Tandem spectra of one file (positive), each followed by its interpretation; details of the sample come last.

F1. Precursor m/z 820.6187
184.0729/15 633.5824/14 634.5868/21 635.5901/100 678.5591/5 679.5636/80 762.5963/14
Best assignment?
Tentatively the lipid PC O-40:6 (C48H86NO7P, [M+H]+). This scan alone may not settle the call. (p = 0.66). It comes off at 418 s.
Peak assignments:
  184.0729 C5H15NO4P+
  633.5824 C41H77O4+
  634.5868 C37H81NO4P+
  678.5591 C41H77NO4P+

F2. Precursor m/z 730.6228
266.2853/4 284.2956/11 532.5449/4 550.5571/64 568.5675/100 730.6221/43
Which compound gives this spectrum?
Likely the lipid HexCer 36:0;O2 (C42H83NO8, [M+H]+). (p = 0.81). It comes off at 419 s.
Peak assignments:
  284.2956 C18H38NO+
  550.5571 C36H72NO2+
  568.5675 C36H74NO3+
  730.6221 precursor

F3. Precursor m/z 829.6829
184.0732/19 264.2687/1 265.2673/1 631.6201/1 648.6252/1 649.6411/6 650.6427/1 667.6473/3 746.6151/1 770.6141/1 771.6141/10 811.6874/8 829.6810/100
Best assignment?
C47H94N2O7P+; most likely C47H93N2O7P as [M+H]+. No structure assigned. (p = 0.74). It comes off at 423 s.
Peak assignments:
  184.0732 C5H15NO4P+
  264.2687 C18H34N+
  631.6201 C46H79+
  648.6252 C42H82NO3+
  829.6810 precursor

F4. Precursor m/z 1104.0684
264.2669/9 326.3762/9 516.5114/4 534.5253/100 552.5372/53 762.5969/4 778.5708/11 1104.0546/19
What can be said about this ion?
Ion formula probably C70H139N2O6+. Some main peaks are unassigned, so the spectrum may be mixed. It comes off at 431 s.

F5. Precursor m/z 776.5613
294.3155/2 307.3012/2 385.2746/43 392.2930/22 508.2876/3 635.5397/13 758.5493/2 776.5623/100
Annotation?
Tentatively the lipid PE O-40:7 (C45H78NO7P, [M+H]+). (p = 0.51). It comes off at 433 s.
Peak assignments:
  385.2746 C25H37O3+
  635.5397 C43H71O3+
  758.5493 C45H77NO6P+ (loss of H2O)
  776.5623 precursor

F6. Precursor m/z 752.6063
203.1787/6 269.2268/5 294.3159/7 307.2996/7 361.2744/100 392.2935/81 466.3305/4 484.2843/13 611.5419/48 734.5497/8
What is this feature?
Formula candidates: C44H82NO8+ (score 0.75, explains 86%). The first would be C44H81NO8 as [M+H]+. Under C44H82NO8+: main product ions: 611.5419 C41H71O3+, 392.2935 C27H38NO+, 361.2744 C23H37O3+, 307.2996 C21H39O+, 294.3159 C20H40N+, 269.2268 C20H29+, 203.1787 C15H23+. It comes off at 437 s.

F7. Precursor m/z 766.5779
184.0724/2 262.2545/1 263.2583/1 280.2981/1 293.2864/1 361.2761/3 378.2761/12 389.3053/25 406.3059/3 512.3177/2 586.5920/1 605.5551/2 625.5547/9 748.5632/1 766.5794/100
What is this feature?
Losses from the precursor: C2H8NO4P to 625.5547. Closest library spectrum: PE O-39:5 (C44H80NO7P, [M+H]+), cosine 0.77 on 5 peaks; too weak to name it. It comes off at 446 s.

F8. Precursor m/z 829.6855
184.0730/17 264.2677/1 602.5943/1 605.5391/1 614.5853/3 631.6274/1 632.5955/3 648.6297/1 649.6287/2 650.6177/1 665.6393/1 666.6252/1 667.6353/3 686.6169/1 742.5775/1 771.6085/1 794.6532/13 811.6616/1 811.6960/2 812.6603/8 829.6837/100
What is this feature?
Ion formula probably C47H94N2O7P+. It comes off at 449 s.
Peak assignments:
  184.0730 C5H15NO4P+
  264.2677 C18H34N+
  614.5853 C41H76NO2+
  632.5955 C41H78NO3+
  648.6297 C42H82NO3+
  649.6287 C46H81O+
  829.6837 precursor

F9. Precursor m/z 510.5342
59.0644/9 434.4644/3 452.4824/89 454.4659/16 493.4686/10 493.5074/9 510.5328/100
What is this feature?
Losses from the precursor: NH3 to 493.5074. Formula candidates: C32H68N3O+ (score 0.40, explains 49%). It comes off at 450 s.

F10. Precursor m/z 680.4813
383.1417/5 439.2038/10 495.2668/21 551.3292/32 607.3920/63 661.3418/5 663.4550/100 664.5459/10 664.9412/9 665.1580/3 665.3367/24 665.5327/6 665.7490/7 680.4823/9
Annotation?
[M+NH4]+ of C42H63O4P; best candidate, uncertain: Tris(2,4-di-tert-butylphenyl)phosphate, CC(C)(C)c1ccc(OP(=O)(Oc2ccc(C(C)(C)C)cc2C(C)(C)C)Oc2ccc(C(C)(C)C)cc2C(C)(C)C)c(C(C)(C)C)c1. (p = 0.59). It comes off at 453 s.
Peak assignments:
  383.1417 C22H24O4P+
  439.2038 C26H32O4P+
  495.2668 C30H40O4P+
  551.3292 C34H48O4P+
  607.3920 C38H56O4P+ (loss of C4H11N)
  663.4550 C42H64O4P+ (loss of NH3)
  680.4823 precursor
Possible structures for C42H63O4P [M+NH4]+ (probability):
  Tris(2,4-di-tert-butylphenyl)phosphate, CC(C)(C)c1ccc(OP(=O)(Oc2ccc(C(C)(C)C)cc2C(C)(C)C)Oc2ccc(C(C)(C)C)cc2C(C)(C)C)c(C(C)(C)C)c1 0.59
  tris(3,5-ditert-butylphenyl) phosphate, CC(C)(C)c1cc(OP(=O)(Oc2cc(C(C)(C)C)cc(C(C)(C)C)c2)Oc2cc(C(C)(C)C)cc(C(C)(C)C)c2)cc(C(C)(C)C)c1 0.04
  none of these 0.37

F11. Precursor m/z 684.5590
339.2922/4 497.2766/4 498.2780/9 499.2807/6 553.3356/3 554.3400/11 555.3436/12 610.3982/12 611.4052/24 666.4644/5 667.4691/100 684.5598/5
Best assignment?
Ion formula probably C43H74NO5+. Some main peaks are unassigned, so the spectrum may be mixed. It comes off at 453 s.

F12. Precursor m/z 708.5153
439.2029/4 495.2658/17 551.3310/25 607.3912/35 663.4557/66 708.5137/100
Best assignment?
Losses from the precursor: C2H7N to 663.4557. Formula candidates: C51H66NO+ (score 0.20, explains 97%). It comes off at 455 s.

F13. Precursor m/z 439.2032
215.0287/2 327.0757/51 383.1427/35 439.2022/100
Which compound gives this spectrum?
Ion formula probably C26H32O4P+. Possibly formed in the source. It comes off at 457 s.

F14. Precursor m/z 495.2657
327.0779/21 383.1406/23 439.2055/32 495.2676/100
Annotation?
Ion formula C30H40O4P+; adduct and structure open. Possibly formed in the source. (p = 1.00). It comes off at 457 s.
Peak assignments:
  327.0779 C18H16O4P+
  383.1406 C22H24O4P+
  495.2676 precursor

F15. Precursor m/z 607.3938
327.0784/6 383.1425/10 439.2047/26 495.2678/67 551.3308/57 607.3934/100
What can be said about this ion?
C38H56O4P+; most likely C38H55O4P as [M+H]+. No structure assigned. (p = 0.87). It comes off at 457 s.
Peak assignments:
  383.1425 C22H24O4P+
  439.2047 C26H32O4P+
  495.2678 C30H40O4P+
  551.3308 C34H48O4P+ (loss of C4H8)
  607.3934 precursor
Possible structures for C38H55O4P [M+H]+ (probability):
  CC(C)(C)c1ccc(OP(=O)(Oc2ccc(C(C)(C)C)cc2C(C)(C)C)Oc2ccc(C(C)(C)C)cc2C(C)(C)C)cc1 (in silico) 0.16
  (2-tert-butylphenyl) bis(2,4-ditert-butylphenyl) phosphate, CC(C)(C)c1ccc(OP(=O)(Oc2ccccc2C(C)(C)C)Oc2ccc(C(C)(C)C)cc2C(C)(C)C)c(C(C)(C)C)c1 0.04
  none of these 0.80

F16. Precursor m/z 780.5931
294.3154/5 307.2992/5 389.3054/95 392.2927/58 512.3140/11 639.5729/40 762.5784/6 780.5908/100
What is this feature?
Tentatively the lipid PE O-40:5 (C45H82NO7P, [M+H]+). (p = 0.52). It comes off at 459 s.
Peak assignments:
  294.3154 C20H40N+
  307.2992 C21H39O+
  389.3054 C25H41O3+
  512.3140 C27H47NO6P+
  639.5729 C43H75O3+
  762.5784 C45H81NO6P+ (loss of H2O)
  780.5908 precursor

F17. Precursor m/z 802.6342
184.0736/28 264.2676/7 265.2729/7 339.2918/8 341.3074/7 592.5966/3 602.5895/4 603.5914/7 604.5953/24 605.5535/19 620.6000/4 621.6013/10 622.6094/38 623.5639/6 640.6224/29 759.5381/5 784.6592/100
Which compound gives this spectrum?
Ion formula probably C45H89NO8P+. (p = 0.54). It comes off at 459 s.
Peak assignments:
  184.0736 C5H15NO4P+
  264.2676 C18H34N+
  622.6094 C40H80NO3+
  640.6224 C40H82NO4+

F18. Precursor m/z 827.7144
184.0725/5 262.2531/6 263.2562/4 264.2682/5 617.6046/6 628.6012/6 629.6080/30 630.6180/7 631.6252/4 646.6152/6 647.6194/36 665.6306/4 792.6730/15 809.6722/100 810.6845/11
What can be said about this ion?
Losses from the precursor: NH3 to 810.6845, H2O + NH3 to 792.6730. It comes off at 469 s.

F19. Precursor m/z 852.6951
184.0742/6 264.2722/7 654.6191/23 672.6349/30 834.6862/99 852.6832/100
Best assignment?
Ion formula probably C47H96N3NaO6P+. This ion alone may not settle the call. (p = 0.71). It comes off at 471 s.
Peak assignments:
  672.6349 C41H83N3NaO2+
  834.6862 C47H94N3NaO5P+ (loss of H2O)
  852.6832 precursor

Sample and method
Species: Mus musculus
Study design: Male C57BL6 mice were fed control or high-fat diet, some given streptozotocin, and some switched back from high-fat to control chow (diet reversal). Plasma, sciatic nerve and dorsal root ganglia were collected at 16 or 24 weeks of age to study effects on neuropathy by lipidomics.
Sample metadata: material: dorsal root ganglia; time: 24 weeks of age; strain: C57BL/6; treatment: high-fat diet plus streptozotocin, diet reversed to control
Project: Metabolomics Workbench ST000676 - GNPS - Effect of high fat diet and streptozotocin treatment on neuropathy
